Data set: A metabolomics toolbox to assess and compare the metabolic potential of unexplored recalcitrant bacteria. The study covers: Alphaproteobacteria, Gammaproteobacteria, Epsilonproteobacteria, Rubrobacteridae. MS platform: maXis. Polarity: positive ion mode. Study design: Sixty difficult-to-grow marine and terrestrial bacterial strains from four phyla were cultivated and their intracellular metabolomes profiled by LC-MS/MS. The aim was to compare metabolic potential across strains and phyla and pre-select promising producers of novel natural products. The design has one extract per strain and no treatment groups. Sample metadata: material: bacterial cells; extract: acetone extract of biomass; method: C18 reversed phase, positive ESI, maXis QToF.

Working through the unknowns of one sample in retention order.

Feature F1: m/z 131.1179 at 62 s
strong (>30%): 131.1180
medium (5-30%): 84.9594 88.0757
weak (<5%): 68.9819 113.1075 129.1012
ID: [M+H]+ of C6H14N2O, probably 1-Piperazineethanol, OCCN1CCNCC1.
Assigned peaks: 88.0757: C4H10NO+ (loss of C2H5N) | 113.1075: C6H13N2+ (loss of H2O) | 131.1180: C6H15N2O+ (precursor)
Ranked candidates for C6H14N2O [M+H]+: 1-Piperazineethanol, OCCN1CCNCC1 75% | not listed 25%

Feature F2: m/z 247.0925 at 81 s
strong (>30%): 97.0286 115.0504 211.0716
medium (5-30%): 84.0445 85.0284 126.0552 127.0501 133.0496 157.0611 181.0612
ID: [M+H]+ of C9H14N2O6; best candidate, uncertain: 5,6-Dihydrouridine, O=C1CCN(C2OC(CO)C(O)C2O)C(=O)N1.
Assigned peaks: 84.0445: C4H6NO+ | 85.0284: C4H5O2+ | 97.0286: C5H5O2+ | 115.0504: C4H7N2O2+ | 126.0552: C6H8NO2+ | 127.0501: C5H7N2O2+ | 133.0496: C5H9O4+ | 157.0611: C6H9N2O3+ (loss of C3H6O3) | 181.0612: C8H9N2O3+ (loss of CH6O3) | 211.0716: C9H11N2O4+ (loss of 2 H2O)
Ranked candidates for C9H14N2O6 [M+H]+: 5,6-Dihydrouridine, O=C1CCN(C2OC(CO)C(O)C2O)C(=O)N1 56% | not listed 44%

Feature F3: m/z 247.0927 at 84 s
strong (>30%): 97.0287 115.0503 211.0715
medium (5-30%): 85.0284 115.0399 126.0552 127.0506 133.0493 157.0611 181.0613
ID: [M+H]+ of C9H14N2O6; best candidate, uncertain: 5,6-Dihydrouridine, O=C1CCN(C2OC(CO)C(O)C2O)C(=O)N1.
Assigned peaks: 85.0284: C4H5O2+ | 97.0287: C5H5O2+ | 115.0399: C5H7O3+ | 115.0503: C4H7N2O2+ | 126.0552: C6H8NO2+ | 127.0506: C5H7N2O2+ | 133.0493: C5H9O4+ | 157.0611: C6H9N2O3+ (loss of C3H6O3) | 181.0613: C8H9N2O3+ (loss of CH6O3) | 211.0715: C9H11N2O4+ (loss of 2 H2O)
Ranked candidates for C9H14N2O6 [M+H]+: 5,6-Dihydrouridine, O=C1CCN(C2OC(CO)C(O)C2O)C(=O)N1 56% | not listed 44%

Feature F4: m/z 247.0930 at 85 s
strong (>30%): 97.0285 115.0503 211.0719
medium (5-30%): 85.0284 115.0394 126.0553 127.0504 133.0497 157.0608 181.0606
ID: [M+H]+ of C9H14N2O6; best candidate, uncertain: 5,6-Dihydrouridine, O=C1CCN(C2OC(CO)C(O)C2O)C(=O)N1.
Assigned peaks: 85.0284: C4H5O2+ | 97.0285: C5H5O2+ | 115.0394: C5H7O3+ | 115.0503: C4H7N2O2+ | 126.0553: C6H8NO2+ | 127.0504: C5H7N2O2+ | 133.0497: C5H9O4+ | 157.0608: C6H9N2O3+ (loss of C3H6O3) | 181.0606: C8H9N2O3+ (loss of CH6O3) | 211.0719: C9H11N2O4+ (loss of 2 H2O)
Ranked candidates for C9H14N2O6 [M+H]+: 5,6-Dihydrouridine, O=C1CCN(C2OC(CO)C(O)C2O)C(=O)N1 56% | not listed 44%

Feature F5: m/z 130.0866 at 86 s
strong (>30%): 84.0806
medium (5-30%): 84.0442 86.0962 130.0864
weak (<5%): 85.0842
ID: [M+H]+ of C6H11NO2; best candidate, uncertain: Pipecolic acid, O=C(O)C1CCCCN1. Likely class: Carboxylic acids and derivatives.
Assigned peaks: 84.0442: C4H6NO+ (loss of C2H6O) | 84.0806: C5H10N+ (loss of CH2O2) | 86.0962: C5H12N+ (loss of CO2) | 130.0864: C6H12NO2+ (precursor)
Ranked candidates for C6H11NO2 [M+H]+: Pipecolic acid, O=C(O)C1CCCCN1 69% | not listed 31%

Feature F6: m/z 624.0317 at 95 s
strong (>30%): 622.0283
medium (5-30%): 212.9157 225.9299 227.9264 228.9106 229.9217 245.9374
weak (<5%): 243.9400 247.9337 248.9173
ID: Reads as inorganic or metal-containing ion.

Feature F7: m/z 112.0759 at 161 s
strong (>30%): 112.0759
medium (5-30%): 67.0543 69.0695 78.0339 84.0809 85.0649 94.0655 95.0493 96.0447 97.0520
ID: Best ion formula, uncertain: C6H10NO+. A better scan would help confirm this.
Assigned peaks: 67.0543: C5H7+ (loss of CH3NO) | 69.0695: C5H9+ (loss of HNCO) | 78.0339: C5H4N+ (loss of CH6O) | 84.0809: C5H10N+ (loss of CO) | 85.0649: C5H9O+ (loss of HCN) | 94.0655: C6H8N+ (loss of H2O) | 95.0493: C6H7O+ (loss of NH3) | 96.0447: C5H6NO+ (loss of CH4) | 112.0759: C6H10NO+ (precursor)

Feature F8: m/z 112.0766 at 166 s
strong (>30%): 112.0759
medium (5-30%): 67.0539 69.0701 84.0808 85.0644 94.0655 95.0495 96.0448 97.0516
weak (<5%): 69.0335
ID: C6H10NO+; most likely C6H9NO as [M+H]+. No structure assigned.
Assigned peaks: 67.0539: C5H7+ (loss of CH3NO) | 69.0335: C4H5O+ (loss of C2H5N) | 69.0701: C5H9+ (loss of HNCO) | 84.0808: C5H10N+ (loss of CO) | 85.0644: C5H9O+ (loss of HCN) | 94.0655: C6H8N+ (loss of H2O) | 95.0495: C6H7O+ (loss of NH3) | 96.0448: C5H6NO+ (loss of CH4) | 112.0759: C6H10NO+ (precursor)
Ranked candidates for C6H9NO [M+H]+: 5-methyl-2,3-dihydro-1H-pyridin-6-one, CC1=CCCNC1=O 5% | 4-ethylidenepyrrolidin-2-one, CC=C1CNC(=O)C1 4% | 4-methyl-2,3-dihydro-1H-pyridin-6-one, CC1=CC(=O)NCC1 3% | not listed 88%

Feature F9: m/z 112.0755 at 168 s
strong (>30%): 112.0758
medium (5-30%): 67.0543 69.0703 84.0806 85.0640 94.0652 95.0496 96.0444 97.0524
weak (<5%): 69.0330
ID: Best ion formula, uncertain: C6H10NO+. A better scan would help confirm this.
Assigned peaks: 67.0543: C5H7+ (loss of CH3NO) | 69.0330: C4H5O+ (loss of C2H5N) | 69.0703: C5H9+ (loss of HNCO) | 84.0806: C5H10N+ (loss of CO) | 85.0640: C5H9O+ (loss of HCN) | 94.0652: C6H8N+ (loss of H2O) | 95.0496: C6H7O+ (loss of NH3) | 96.0444: C5H6NO+ (loss of CH4) | 112.0758: C6H10NO+ (precursor)

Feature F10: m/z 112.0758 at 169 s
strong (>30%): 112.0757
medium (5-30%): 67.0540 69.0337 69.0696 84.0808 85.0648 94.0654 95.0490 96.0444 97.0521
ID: Best ion formula, uncertain: C6H10NO+. A better scan would help confirm this.
Assigned peaks: 67.0540: C5H7+ (loss of CH3NO) | 69.0337: C4H5O+ (loss of C2H5N) | 69.0696: C5H9+ (loss of HNCO) | 84.0808: C5H10N+ (loss of CO) | 85.0648: C5H9O+ (loss of HCN) | 94.0654: C6H8N+ (loss of H2O) | 95.0490: C6H7O+ (loss of NH3) | 96.0444: C5H6NO+ (loss of CH4) | 112.0757: C6H10NO+ (precursor)

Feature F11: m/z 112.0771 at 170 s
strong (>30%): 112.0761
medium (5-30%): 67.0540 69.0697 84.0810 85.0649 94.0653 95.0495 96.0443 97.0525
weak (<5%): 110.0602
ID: C6H10NO+; most likely C6H9NO as [M+H]+. No structure assigned.
Assigned peaks: 67.0540: C5H7+ (loss of CH3NO) | 69.0697: C5H9+ (loss of HNCO) | 84.0810: C5H10N+ (loss of CO) | 85.0649: C5H9O+ (loss of HCN) | 94.0653: C6H8N+ (loss of H2O) | 95.0495: C6H7O+ (loss of NH3) | 96.0443: C5H6NO+ (loss of CH4) | 112.0761: C6H10NO+ (precursor)
Ranked candidates for C6H9NO [M+H]+: 5-methyl-2,3-dihydro-1H-pyridin-6-one, CC1=CCCNC1=O 5% | 4-ethylidenepyrrolidin-2-one, CC=C1CNC(=O)C1 4% | 4-methyl-2,3-dihydro-1H-pyridin-6-one, CC1=CC(=O)NCC1 3% | not listed 88%

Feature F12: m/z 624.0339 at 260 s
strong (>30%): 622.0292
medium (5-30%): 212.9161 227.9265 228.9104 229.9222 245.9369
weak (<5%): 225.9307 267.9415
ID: Reads as inorganic or metal-containing ion.

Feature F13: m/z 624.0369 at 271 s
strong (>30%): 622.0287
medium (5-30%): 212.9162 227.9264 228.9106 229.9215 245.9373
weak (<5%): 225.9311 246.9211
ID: Reads as inorganic or metal-containing ion.

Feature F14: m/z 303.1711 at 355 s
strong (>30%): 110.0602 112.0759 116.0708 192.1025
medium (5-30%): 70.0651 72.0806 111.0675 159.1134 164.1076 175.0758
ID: By mass alone: 164.1076 C10H14NO+, 159.1134 C7H15N2O2+, 116.0708 C5H10NO2+, 112.0759 C6H10NO+, 110.0602 C6H8NO+, 72.0806 C4H10N+, 70.0651 C4H8N+. Formula candidates: C17H23N2O3+ 0.42. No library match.

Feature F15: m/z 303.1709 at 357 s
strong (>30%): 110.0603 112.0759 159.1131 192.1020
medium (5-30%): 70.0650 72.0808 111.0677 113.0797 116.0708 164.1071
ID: Formula candidates: C17H23N2O3+ 0.84. If right, neutral C17H22N2O3, [M+H]+. Under C17H23N2O3+: main product ions: 192.1020 C11H14NO2+, 164.1071 C10H14NO+, 159.1131 C7H15N2O2+, 116.0708 C5H10NO2+, 112.0759 C6H10NO+, 110.0603 C6H8NO+, 72.0808 C4H10N+, 70.0650 C4H8N+. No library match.

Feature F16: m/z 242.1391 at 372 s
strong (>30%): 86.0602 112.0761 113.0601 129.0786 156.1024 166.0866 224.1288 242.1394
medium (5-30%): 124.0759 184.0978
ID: [M+H]+ of C12H19NO4; best candidate, uncertain: 3-(2,5-dioxohexan-3-ylamino)hexane-2,5-dione, CC(=O)CC(NC(CC(C)=O)C(C)=O)C(C)=O.
Assigned peaks: 86.0602: C4H8NO+ | 112.0761: C6H10NO+ | 113.0601: C6H9O2+ | 124.0759: C7H10NO+ | 156.1024: C8H14NO2+ (loss of C4H6O2) | 166.0866: C9H12NO2+ (loss of C3H8O2) | 184.0978: C9H14NO3+ (loss of C3H6O) | 224.1288: C12H18NO3+ (loss of H2O) | 242.1394: C12H20NO4+ (precursor)
Ranked candidates for C12H19NO4 [M+H]+: 3-(2,5-dioxohexan-3-ylamino)hexane-2,5-dione, CC(=O)CC(NC(CC(C)=O)C(C)=O)C(C)=O 51% | not listed 49%

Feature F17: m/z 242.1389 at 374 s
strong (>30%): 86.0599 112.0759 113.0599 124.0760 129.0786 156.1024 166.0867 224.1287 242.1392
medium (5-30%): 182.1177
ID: [M+H]+ of C12H19NO4; best candidate, uncertain: 3-(2,5-dioxohexan-3-ylamino)hexane-2,5-dione, CC(=O)CC(NC(CC(C)=O)C(C)=O)C(C)=O.
Assigned peaks: 86.0599: C4H8NO+ | 112.0759: C6H10NO+ | 113.0599: C6H9O2+ | 124.0760: C7H10NO+ | 156.1024: C8H14NO2+ (loss of C4H6O2) | 166.0867: C9H12NO2+ (loss of C3H8O2) | 182.1177: C10H16NO2+ (loss of C2H4O2) | 224.1287: C12H18NO3+ (loss of H2O) | 242.1392: C12H20NO4+ (precursor)
Ranked candidates for C12H19NO4 [M+H]+: 3-(2,5-dioxohexan-3-ylamino)hexane-2,5-dione, CC(=O)CC(NC(CC(C)=O)C(C)=O)C(C)=O 51% | not listed 49%

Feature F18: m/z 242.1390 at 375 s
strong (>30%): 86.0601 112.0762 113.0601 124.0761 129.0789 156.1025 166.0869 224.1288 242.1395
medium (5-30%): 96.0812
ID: [M+H]+ of C12H19NO4; best candidate, uncertain: 3-(2,5-dioxohexan-3-ylamino)hexane-2,5-dione, CC(=O)CC(NC(CC(C)=O)C(C)=O)C(C)=O.
Assigned peaks: 86.0601: C4H8NO+ | 96.0812: C6H10N+ | 112.0762: C6H10NO+ | 113.0601: C6H9O2+ | 124.0761: C7H10NO+ | 156.1025: C8H14NO2+ (loss of C4H6O2) | 166.0869: C9H12NO2+ (loss of C3H8O2) | 224.1288: C12H18NO3+ (loss of H2O) | 242.1395: C12H20NO4+ (precursor)
Ranked candidates for C12H19NO4 [M+H]+: 3-(2,5-dioxohexan-3-ylamino)hexane-2,5-dione, CC(=O)CC(NC(CC(C)=O)C(C)=O)C(C)=O 51% | not listed 49%

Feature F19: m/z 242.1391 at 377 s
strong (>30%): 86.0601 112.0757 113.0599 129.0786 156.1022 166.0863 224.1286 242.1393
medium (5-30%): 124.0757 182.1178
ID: [M+H]+ of C12H19NO4; best candidate, uncertain: 3-(2,5-dioxohexan-3-ylamino)hexane-2,5-dione, CC(=O)CC(NC(CC(C)=O)C(C)=O)C(C)=O.
Assigned peaks: 86.0601: C4H8NO+ | 112.0757: C6H10NO+ | 113.0599: C6H9O2+ | 124.0757: C7H10NO+ | 156.1022: C8H14NO2+ (loss of C4H6O2) | 166.0863: C9H12NO2+ (loss of C3H8O2) | 182.1178: C10H16NO2+ (loss of C2H4O2) | 224.1286: C12H18NO3+ (loss of H2O) | 242.1393: C12H20NO4+ (precursor)
Ranked candidates for C12H19NO4 [M+H]+: 3-(2,5-dioxohexan-3-ylamino)hexane-2,5-dione, CC(=O)CC(NC(CC(C)=O)C(C)=O)C(C)=O 51% | not listed 49%

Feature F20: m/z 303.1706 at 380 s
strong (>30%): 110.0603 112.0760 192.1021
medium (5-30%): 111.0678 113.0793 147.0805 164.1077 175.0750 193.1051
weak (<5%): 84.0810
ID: Formula candidates: C17H23N2O3+ 0.90. If right, neutral C17H22N2O3, [M+H]+. Under C17H23N2O3+: peaks explained: 192.1021 C11H14NO2+, 175.0750 C11H11O2+, 164.1077 C10H14NO+, 147.0805 C10H11O+, 112.0760 C6H10NO+, 110.0603 C6H8NO+, 84.0810 C5H10N+. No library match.

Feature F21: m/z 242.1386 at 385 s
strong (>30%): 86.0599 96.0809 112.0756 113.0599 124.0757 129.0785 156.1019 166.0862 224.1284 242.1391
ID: [M+H]+ of C12H19NO4; best candidate, uncertain: 3-(2,5-dioxohexan-3-ylamino)hexane-2,5-dione, CC(=O)CC(NC(CC(C)=O)C(C)=O)C(C)=O.
Assigned peaks: 86.0599: C4H8NO+ | 96.0809: C6H10N+ | 112.0756: C6H10NO+ | 113.0599: C6H9O2+ | 124.0757: C7H10NO+ | 156.1019: C8H14NO2+ (loss of C4H6O2) | 166.0862: C9H12NO2+ (loss of C3H8O2) | 224.1284: C12H18NO3+ (loss of H2O) | 242.1391: C12H20NO4+ (precursor)
Ranked candidates for C12H19NO4 [M+H]+: 3-(2,5-dioxohexan-3-ylamino)hexane-2,5-dione, CC(=O)CC(NC(CC(C)=O)C(C)=O)C(C)=O 51% | not listed 49%

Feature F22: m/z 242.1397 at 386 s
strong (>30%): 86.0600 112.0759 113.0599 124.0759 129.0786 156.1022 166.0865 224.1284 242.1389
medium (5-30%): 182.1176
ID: [M+H]+ of C12H19NO4; best candidate, uncertain: 3-(2,5-dioxohexan-3-ylamino)hexane-2,5-dione, CC(=O)CC(NC(CC(C)=O)C(C)=O)C(C)=O.
Assigned peaks: 86.0600: C4H8NO+ | 112.0759: C6H10NO+ | 113.0599: C6H9O2+ | 124.0759: C7H10NO+ | 156.1022: C8H14NO2+ (loss of C4H6O2) | 166.0865: C9H12NO2+ (loss of C3H8O2) | 182.1176: C10H16NO2+ (loss of C2H4O2) | 224.1284: C12H18NO3+ (loss of H2O) | 242.1389: C12H20NO4+ (precursor)
Ranked candidates for C12H19NO4 [M+H]+: 3-(2,5-dioxohexan-3-ylamino)hexane-2,5-dione, CC(=O)CC(NC(CC(C)=O)C(C)=O)C(C)=O 51% | not listed 49%

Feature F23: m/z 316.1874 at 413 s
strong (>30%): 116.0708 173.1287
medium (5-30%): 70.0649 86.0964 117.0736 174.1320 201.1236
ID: C14H26N3O5+; most likely C14H25N3O5 as [M+H]+. No structure assigned. Likely class: Carboxylic acids and derivatives.
Assigned peaks: 70.0649: C4H8N+ | 86.0964: C5H12N+ | 116.0708: C5H10NO2+ | 173.1287: C8H17N2O2+ | 201.1236: C9H17N2O3+
Ranked candidates for C14H25N3O5 [M+H]+: Ser-Ile-Pro, CCC(C)C(NC(=O)C(N)CO)C(=O)N1CCCC1C(=O)O 22% | Ser-Leu-Pro, CC(C)CC(NC(=O)C(N)CO)C(=O)N1CCCC1C(=O)O 17% | not listed 61%

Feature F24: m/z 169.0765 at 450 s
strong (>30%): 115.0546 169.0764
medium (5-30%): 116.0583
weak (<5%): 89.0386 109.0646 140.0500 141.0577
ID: [M+H]+ of C11H8N2; best candidate, uncertain: Norharman, c1ccc2c(c1)[nH]c1cnccc12. Likely class: Indoles and derivatives.
Assigned peaks: 89.0386: C7H5+ (loss of C4H4N2) | 115.0546: C9H7+ (loss of C2H2N2) | 140.0500: C10H6N+ (loss of CH3N) | 169.0764: C11H9N2+ (precursor)
Ranked candidates for C11H8N2 [M+H]+: Norharman, c1ccc2c(c1)[nH]c1cnccc12 59% | 5-Carboline, c1ccc2c(c1)[nH]c1ccncc12 5% | not listed 36%

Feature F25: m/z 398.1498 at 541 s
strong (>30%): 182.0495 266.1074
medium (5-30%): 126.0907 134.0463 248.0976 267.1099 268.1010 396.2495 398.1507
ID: C16H24N5O5S+; most likely C16H23N5O5S as [M+H]+. No structure assigned. Likely class: Purine nucleosides.
Assigned peaks: 126.0907: C7H12NO+ | 134.0463: C5H4N5+ | 182.0495: C6H8N5S+ | 266.1074: C11H16N5OS+ | 268.1010: C13H18NO3S+ | 398.1507: C16H24N5O5S+ (precursor)
Ranked candidates for C16H23N5O5S [M+H]+: 2-Methylthioribosyl-trans-zeatin, CSc1nc(NCC=C(C)CO)c2ncn(C3OC(CO)C(O)C3O)c2n1 15% | CSc1nc(NC(O)C=C(C)C)c2ncn(C3OC(CO)C(O)C3O)c2n1 11% | not listed 74%

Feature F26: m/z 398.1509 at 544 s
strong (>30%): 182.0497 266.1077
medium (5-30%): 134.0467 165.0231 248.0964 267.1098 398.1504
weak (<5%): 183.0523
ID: [M+H]+ of C16H23N5O5S; best candidate, uncertain: 2-Methylthioribosyl-trans-zeatin, CSc1nc(NCC=C(C)CO)c2ncn(C3OC(CO)C(O)C3O)c2n1.
Assigned peaks: 134.0467: C5H4N5+ | 165.0231: C6H5N4S+ | 182.0497: C6H8N5S+ | 248.0964: C11H14N5S+ | 266.1077: C11H16N5OS+ | 398.1504: C16H24N5O5S+ (precursor)
Ranked candidates for C16H23N5O5S [M+H]+: 2-Methylthioribosyl-trans-zeatin, CSc1nc(NCC=C(C)CO)c2ncn(C3OC(CO)C(O)C3O)c2n1 70% | not listed 30%

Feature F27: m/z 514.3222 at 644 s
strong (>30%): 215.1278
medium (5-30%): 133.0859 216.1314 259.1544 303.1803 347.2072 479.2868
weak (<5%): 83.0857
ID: C23H48NO11+; most likely C23H44O11 as [M+NH4]+. No structure assigned.
Assigned peaks: 83.0857: C6H11+ | 133.0859: C6H13O3+ | 215.1278: C11H19O4+ | 259.1544: C13H23O5+ | 479.2868: C23H43O10+ (loss of H2O + NH3)
Ranked candidates for C23H44O11 [M+NH4]+: O=C(O)CCCCCCCC(=O)OCCOCCOCCOCCOCCOCCOCCO (in silico) 15% | O=C(CCCCCCCC(=O)OCCOCCOCCOCCO)OCCOCCOCCO (in silico) 7% | not listed 78%

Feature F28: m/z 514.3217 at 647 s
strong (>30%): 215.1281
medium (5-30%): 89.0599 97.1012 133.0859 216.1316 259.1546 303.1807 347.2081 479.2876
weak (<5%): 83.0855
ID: C23H48NO11+; most likely C23H44O11 as [M+NH4]+. No structure assigned.
Assigned peaks: 83.0855: C6H11+ | 89.0599: C4H9O2+ | 97.1012: C7H13+ | 133.0859: C6H13O3+ | 215.1281: C11H19O4+ | 259.1546: C13H23O5+
Ranked candidates for C23H44O11 [M+NH4]+: O=C(O)CCCCCCCC(=O)OCCOCCOCCOCCOCCOCCOCCO (in silico) 15% | O=C(CCCCCCCC(=O)OCCOCCOCCOCCO)OCCOCCOCCO (in silico) 7% | not listed 78%

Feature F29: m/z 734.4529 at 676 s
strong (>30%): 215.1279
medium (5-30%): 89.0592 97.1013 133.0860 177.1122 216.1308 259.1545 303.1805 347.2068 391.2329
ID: C33H68NO16+; most likely C33H64O16 as [M+NH4]+. No structure assigned.
Assigned peaks: 89.0592: C4H9O2+ | 97.1013: C7H13+ | 133.0860: C6H13O3+ | 177.1122: C8H17O4+ | 215.1279: C11H19O4+ | 259.1545: C13H23O5+ | 303.1805: C15H27O6+ | 347.2068: C17H31O7+ | 391.2329: C19H35O8+

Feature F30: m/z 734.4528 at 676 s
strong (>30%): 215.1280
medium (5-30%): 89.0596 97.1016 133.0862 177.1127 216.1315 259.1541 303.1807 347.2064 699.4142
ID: C33H68NO16+; most likely C33H64O16 as [M+NH4]+. No structure assigned.
Assigned peaks: 89.0596: C4H9O2+ | 97.1016: C7H13+ | 133.0862: C6H13O3+ | 177.1127: C8H17O4+ | 215.1280: C11H19O4+ | 259.1541: C13H23O5+ | 303.1807: C15H27O6+ | 347.2064: C17H31O7+ | 699.4142: C33H63O15+ (loss of H2O + NH3)

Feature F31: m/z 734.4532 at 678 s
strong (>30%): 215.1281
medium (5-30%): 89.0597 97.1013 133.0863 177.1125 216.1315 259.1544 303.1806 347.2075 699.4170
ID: C33H68NO16+; most likely C33H64O16 as [M+NH4]+. No structure assigned.
Assigned peaks: 89.0597: C4H9O2+ | 97.1013: C7H13+ | 133.0863: C6H13O3+ | 177.1125: C8H17O4+ | 215.1281: C11H19O4+ | 259.1544: C13H23O5+ | 303.1806: C15H27O6+ | 347.2075: C17H31O7+ | 699.4170: C33H63O15+ (loss of H2O + NH3)

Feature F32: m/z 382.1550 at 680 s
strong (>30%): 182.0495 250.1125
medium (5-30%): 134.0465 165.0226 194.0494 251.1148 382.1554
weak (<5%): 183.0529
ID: [M+H]+ of C16H23N5O4S, probably CSc1nc(NCC=C(C)C)c2ncn(C3OC(CO)C(O)C3O)c2n1. Likely class: Purine nucleosides.
Assigned peaks: 134.0465: C5H4N5+ | 182.0495: C6H8N5S+ | 194.0494: C7H8N5S+ | 250.1125: C11H16N5S+ (piece *n1cnc2c(NCC=C(C)C)nc(SC)nc21) | 382.1554: C16H24N5O4S+ (precursor)
Ranked candidates for C16H23N5O4S [M+H]+: CSc1nc(NCC=C(C)C)c2ncn(C3OC(CO)C(O)C3O)c2n1 77% | not listed 23%

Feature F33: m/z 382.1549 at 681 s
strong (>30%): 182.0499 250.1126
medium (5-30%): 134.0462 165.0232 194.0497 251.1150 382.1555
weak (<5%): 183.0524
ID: [M+H]+ of C16H23N5O4S, probably CSc1nc(NCC=C(C)C)c2ncn(C3OC(CO)C(O)C3O)c2n1. Likely class: Purine nucleosides.
Assigned peaks: 134.0462: C5H4N5+ | 165.0232: C6H5N4S+ | 182.0499: C6H8N5S+ | 194.0497: C7H8N5S+ | 250.1126: C11H16N5S+ (piece *n1cnc2c(NCC=C(C)C)nc(SC)nc21) | 382.1555: C16H24N5O4S+ (precursor)
Ranked candidates for C16H23N5O4S [M+H]+: CSc1nc(NCC=C(C)C)c2ncn(C3OC(CO)C(O)C3O)c2n1 74% | not listed 26%

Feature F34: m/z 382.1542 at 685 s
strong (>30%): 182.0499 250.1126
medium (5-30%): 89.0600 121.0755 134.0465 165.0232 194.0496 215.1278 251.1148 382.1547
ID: [M+H]+ of C16H23N5O4S, probably CSc1nc(NCC=C(C)C)c2ncn(C3OC(CO)C(O)C3O)c2n1. Likely class: Purine nucleosides.
Assigned peaks: 121.0755: C7H9N2+ | 134.0465: C5H4N5+ | 165.0232: C6H5N4S+ | 182.0499: C6H8N5S+ | 194.0496: C7H8N5S+ | 215.1278: C11H19O4+ | 250.1126: C11H16N5S+ (piece *n1cnc2c(NCC=C(C)C)nc(SC)nc21) | 382.1547: C16H24N5O4S+ (precursor)
Ranked candidates for C16H23N5O4S [M+H]+: CSc1nc(NCC=C(C)C)c2ncn(C3OC(CO)C(O)C3O)c2n1 73% | not listed 27%
